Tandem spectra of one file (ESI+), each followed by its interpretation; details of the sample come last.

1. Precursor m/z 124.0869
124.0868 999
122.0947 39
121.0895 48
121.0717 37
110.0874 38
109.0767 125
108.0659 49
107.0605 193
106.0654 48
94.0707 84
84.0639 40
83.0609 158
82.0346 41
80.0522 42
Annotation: Ion formula C6H10N3+; adduct and structure open. RT = 729 s

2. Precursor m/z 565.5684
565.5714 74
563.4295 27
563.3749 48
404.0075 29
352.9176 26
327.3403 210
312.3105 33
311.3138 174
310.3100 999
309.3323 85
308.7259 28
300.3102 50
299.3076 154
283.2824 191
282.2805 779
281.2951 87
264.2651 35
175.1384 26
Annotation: Best ion formula, uncertain: C36H73N2O2+. The call may need more than this one scan. RT = 577 s.
Possible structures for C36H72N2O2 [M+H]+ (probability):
  N-[2-(hexadecanoylamino)ethyl]octadecanamide, CCCCCCCCCCCCCCCCCC(=O)NCCNC(=O)CCCCCCCCCCCCCCC (10%)
  CCCCCCCCCCCCCCCC(=O)NCCN(CC)C(=O)CCCCCCCCCCCCCCC (in silico) (4%)
  other (86%)
Assigned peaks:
  565.5714 C36H73N2O2+ precursor
  310.3100 C20H40NO+
  299.3076 C18H39N2O+
  282.2805 C18H36NO+
  281.2951 C18H37N2+

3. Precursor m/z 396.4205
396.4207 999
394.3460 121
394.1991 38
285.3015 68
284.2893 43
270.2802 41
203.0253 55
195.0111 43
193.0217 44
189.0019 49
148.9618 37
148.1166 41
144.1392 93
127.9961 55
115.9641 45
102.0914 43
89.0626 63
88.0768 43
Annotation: Best ion formula, uncertain: C26H54NO+. This scan alone may not settle the call. RT = 617 s

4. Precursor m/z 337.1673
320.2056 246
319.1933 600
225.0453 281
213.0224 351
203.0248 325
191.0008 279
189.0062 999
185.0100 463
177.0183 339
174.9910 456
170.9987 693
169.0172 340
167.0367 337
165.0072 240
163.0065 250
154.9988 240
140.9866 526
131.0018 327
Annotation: Reads as metal adduct ion. This scan alone may not settle the call. RT = 487 s

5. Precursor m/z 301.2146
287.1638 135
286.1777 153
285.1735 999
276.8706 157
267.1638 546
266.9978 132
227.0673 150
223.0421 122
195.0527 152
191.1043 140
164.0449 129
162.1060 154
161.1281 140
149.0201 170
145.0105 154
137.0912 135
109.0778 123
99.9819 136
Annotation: Best ion formula, uncertain: C20H29O2+. This scan alone may not settle the call. Much of the strong signal is not assigned to this ion. RT = 464 s

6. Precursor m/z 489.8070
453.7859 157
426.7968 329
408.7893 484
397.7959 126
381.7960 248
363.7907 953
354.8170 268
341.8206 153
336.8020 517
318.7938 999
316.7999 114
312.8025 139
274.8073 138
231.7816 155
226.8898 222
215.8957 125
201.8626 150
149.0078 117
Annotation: Reads as inorganic or metal-containing ion. This scan alone may not settle the call. RT = 723 s

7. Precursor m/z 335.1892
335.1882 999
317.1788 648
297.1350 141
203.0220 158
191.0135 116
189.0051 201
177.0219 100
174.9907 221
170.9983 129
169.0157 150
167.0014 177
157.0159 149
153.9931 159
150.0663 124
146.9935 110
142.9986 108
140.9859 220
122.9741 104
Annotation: Precursor loses H2O to 317.1788. RT = 462 s

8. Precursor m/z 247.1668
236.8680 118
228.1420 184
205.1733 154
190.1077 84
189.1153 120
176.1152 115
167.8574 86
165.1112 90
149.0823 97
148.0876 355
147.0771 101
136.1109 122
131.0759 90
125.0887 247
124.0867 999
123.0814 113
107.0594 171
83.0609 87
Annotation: Ion formula C12H19N6+; adduct and structure open. This scan alone may not settle the call. RT = 730 s

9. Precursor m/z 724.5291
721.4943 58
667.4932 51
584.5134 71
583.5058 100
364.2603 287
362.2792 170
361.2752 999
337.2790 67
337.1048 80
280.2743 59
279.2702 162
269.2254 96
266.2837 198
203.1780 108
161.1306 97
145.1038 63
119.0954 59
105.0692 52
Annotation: Ion C41H75NO7P+, likely [M+H]+ of C41H74NO7P; structure open. Likely class: Glycerophospholipids. This scan alone may not settle the call. RT = 558 s.
Assigned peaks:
  364.2603 C18H39NO4P+
  361.2752 C23H37O3+
  279.2702 C19H35O+
  266.2837 C18H36N+
  105.0692 C8H9+

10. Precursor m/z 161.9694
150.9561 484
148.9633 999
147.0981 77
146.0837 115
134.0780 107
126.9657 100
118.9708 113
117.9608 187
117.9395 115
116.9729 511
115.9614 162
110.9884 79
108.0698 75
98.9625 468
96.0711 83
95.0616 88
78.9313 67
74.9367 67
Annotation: Reads as inorganic or metal-containing ion. RT = 731 s

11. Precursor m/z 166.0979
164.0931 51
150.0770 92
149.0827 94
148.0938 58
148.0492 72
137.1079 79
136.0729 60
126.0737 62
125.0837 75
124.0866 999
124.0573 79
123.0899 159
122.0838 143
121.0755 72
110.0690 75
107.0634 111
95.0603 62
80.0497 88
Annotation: Ion C8H12N3O+, likely [M+H]+ of C8H11N3O; structure open. This scan alone may not settle the call. RT = 727 s.
Possible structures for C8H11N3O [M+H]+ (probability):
  CC(=O)Nc1nc(N)ccc1C (in silico) (5%)
  CC(=O)Nc1ccc(C)c(N)n1 (in silico) (4%)
  CC(=O)Nc1cc(C)cc(N)n1 (in silico) (3%)
  other (88%)
Assigned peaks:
  124.0866 C6H10N3+ (C2H2O lost)
  122.0838 C7H10N2+•
  121.0755 C7H9N2+ (CH3NO lost)
  95.0603 C5H7N2+ (C3H5NO lost)
  80.0497 C5H6N+ (C3H6N2O lost)

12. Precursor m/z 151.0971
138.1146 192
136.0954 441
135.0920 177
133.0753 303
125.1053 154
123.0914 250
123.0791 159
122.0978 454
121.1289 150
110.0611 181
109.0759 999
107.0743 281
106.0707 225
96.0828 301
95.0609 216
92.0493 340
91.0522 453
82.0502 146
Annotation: Best ion formula, uncertain: C6H15O4+. This scan alone may not settle the call. Much of the strong signal is not assigned to this ion. RT = 729 s

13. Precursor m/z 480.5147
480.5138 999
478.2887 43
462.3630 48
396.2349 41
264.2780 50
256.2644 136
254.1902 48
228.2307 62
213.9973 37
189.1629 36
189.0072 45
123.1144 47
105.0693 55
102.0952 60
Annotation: Best ion formula, uncertain: C32H66NO+. This scan alone may not settle the call. RT = 581 s

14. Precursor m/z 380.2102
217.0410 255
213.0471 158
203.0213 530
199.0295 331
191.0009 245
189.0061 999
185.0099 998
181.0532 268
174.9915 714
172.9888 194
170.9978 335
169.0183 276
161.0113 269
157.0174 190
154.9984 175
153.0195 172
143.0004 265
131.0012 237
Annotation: Reads as metal adduct ion. RT = 511 s

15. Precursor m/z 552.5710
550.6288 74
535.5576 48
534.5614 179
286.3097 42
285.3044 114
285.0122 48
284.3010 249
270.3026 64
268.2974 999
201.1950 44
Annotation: Best ion formula, uncertain: C36H74NO2+. This scan alone may not settle the call. RT = 612 s

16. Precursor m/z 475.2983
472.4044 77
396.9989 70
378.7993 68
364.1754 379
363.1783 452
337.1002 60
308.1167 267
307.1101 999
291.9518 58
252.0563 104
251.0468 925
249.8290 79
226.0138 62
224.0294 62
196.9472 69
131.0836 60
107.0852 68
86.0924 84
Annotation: Ion C28H44O4P+, likely [M+H]+ of C28H43O4P; structure open. Likely class: Organic phosphoric acids and derivatives. This scan alone may not settle the call. RT = 496 s.
Possible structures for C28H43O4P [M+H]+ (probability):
  bis(2,4-ditert-butylphenyl) hydrogen phosphate, CC(C)(C)c1ccc(OP(=O)(O)Oc2ccc(C(C)(C)C)cc2C(C)(C)C)c(C(C)(C)C)c1 (47%)
  other (53%)
Assigned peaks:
  308.1167 C16H21O4P+•
  307.1101 C16H20O4P+
  251.0468 C12H12O4P+
  107.0852 C8H11+

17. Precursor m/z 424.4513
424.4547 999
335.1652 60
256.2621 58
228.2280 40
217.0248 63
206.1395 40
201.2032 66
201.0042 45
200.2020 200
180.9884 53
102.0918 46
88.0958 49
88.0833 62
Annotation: [M+H]+ of C28H57NO; a weak lead is N-hexadecyldodecanamide, CCCCCCCCCCCCCCCCNC(=O)CCCCCCCCCCC or something close to it. RT = 647 s

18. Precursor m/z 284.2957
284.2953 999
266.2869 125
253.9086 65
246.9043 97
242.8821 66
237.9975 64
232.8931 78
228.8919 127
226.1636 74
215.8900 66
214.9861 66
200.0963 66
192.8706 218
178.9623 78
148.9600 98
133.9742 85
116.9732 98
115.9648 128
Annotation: Best ion formula, uncertain: C18H38NO+. This scan alone may not settle the call. RT = 556 s

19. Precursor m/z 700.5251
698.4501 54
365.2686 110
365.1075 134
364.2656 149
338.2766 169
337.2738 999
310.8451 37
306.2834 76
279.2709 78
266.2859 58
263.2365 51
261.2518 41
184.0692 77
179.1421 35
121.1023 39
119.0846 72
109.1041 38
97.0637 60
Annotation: Ion formula C39H75NO7P+; adduct and structure open. Likely class: Glycerophospholipids. This scan alone may not settle the call. RT = 727 s.
Assigned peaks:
  365.2686 C22H37O4+
  364.2656 C25H34NO+
  337.2738 C21H37O3+
  266.2859 C18H36N+
  263.2365 C18H31O+

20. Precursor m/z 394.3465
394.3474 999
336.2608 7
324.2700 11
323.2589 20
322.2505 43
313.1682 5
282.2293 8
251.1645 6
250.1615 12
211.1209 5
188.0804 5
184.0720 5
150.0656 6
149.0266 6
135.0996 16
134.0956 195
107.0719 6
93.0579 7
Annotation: Best ion formula, uncertain: C28H44N+. This scan alone may not settle the call. RT = 595 s

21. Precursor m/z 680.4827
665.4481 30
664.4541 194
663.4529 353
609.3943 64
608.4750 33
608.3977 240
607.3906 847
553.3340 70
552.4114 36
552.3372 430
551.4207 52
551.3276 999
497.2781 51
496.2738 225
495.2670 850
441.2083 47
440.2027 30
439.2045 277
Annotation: Likely Tris(2,4-di-tert-butylphenyl)phosphate, CC(C)(C)c1ccc(OP(=O)(Oc2ccc(C(C)(C)C)cc2C(C)(C)C)Oc2ccc(C(C)(C)C)cc2C(C)(C)C)c(C(C)(C)C)c1 (C42H63O4P, [M+NH4]+). Likely class: Organic phosphoric acids and derivatives. RT = 668 s.
Possible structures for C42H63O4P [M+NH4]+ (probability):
  Tris(2,4-di-tert-butylphenyl)phosphate, CC(C)(C)c1ccc(OP(=O)(Oc2ccc(C(C)(C)C)cc2C(C)(C)C)Oc2ccc(C(C)(C)C)cc2C(C)(C)C)c(C(C)(C)C)c1 (80%)
  other (20%)
Assigned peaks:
  663.4529 C42H64O4P+ (NH3 lost)
  608.3977 C38H57O4P+•
  607.3906 C38H56O4P+ (C4H11N lost)
  552.3372 C34H49O4P+•
  551.4207 C33H60O4P+
  551.3276 C34H48O4P+
  496.2738 C30H41O4P+•
  495.2670 C30H40O4P+
  439.2045 C26H32O4P+

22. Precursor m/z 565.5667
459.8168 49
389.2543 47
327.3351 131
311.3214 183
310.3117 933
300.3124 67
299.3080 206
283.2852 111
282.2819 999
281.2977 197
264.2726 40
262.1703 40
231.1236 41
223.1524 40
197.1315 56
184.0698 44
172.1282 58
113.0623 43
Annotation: Ion formula C36H73N2O2+; adduct and structure open. This scan alone may not settle the call. RT = 549 s

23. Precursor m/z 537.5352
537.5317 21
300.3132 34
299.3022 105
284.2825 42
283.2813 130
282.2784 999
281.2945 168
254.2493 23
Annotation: [M+H]+ of C34H68N2O2; a weak lead is N-[2-(hexadecanoylamino)ethyl]hexadecanamide, CCCCCCCCCCCCCCCC(=O)NCCNC(=O)CCCCCCCCCCCCCCC or something close to it. Likely class: Fatty Acyls. RT = 676 s.
Possible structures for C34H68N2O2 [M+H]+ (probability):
  N-[2-(hexadecanoylamino)ethyl]hexadecanamide, CCCCCCCCCCCCCCCC(=O)NCCNC(=O)CCCCCCCCCCCCCCC (67%)
  other (33%)
Assigned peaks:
  537.5317 C34H69N2O2+ precursor
  282.2784 C18H36NO+
  281.2945 C18H37N2+

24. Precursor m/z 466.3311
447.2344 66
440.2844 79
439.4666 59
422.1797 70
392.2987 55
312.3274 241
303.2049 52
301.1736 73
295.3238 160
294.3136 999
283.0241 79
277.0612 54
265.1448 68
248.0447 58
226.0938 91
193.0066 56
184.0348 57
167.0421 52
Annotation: Ion formula C23H49NO6P+; adduct and structure open. This scan alone may not settle the call. RT = 437 s

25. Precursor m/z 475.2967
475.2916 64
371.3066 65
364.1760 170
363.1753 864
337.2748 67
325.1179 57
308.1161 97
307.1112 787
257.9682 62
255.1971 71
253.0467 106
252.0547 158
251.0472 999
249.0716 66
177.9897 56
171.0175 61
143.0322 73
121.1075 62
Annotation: [M+H]+ of C28H43O4P; best candidate, uncertain: bis(2,4-ditert-butylphenyl) hydrogen phosphate, CC(C)(C)c1ccc(OP(=O)(O)Oc2ccc(C(C)(C)C)cc2C(C)(C)C)c(C(C)(C)C)c1. Likely class: Organic phosphoric acids and derivatives. This scan alone may not settle the call. RT = 595 s.
Possible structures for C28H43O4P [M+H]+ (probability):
  bis(2,4-ditert-butylphenyl) hydrogen phosphate, CC(C)(C)c1ccc(OP(=O)(O)Oc2ccc(C(C)(C)C)cc2C(C)(C)C)c(C(C)(C)C)c1 (54%)
  other (46%)
Assigned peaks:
  307.1112 C16H20O4P+
  252.0547 C12H13O4P+•
  251.0472 C12H12O4P+

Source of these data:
Organism or sample type: Homo sapiens
MS platform: maXis
Run details: clinical group: healthy; extract: methanol-water (4:1); material: breast milk; method: positive ESI, C18 RP-UPLC, maXis Impact, 10 uL injection
Repository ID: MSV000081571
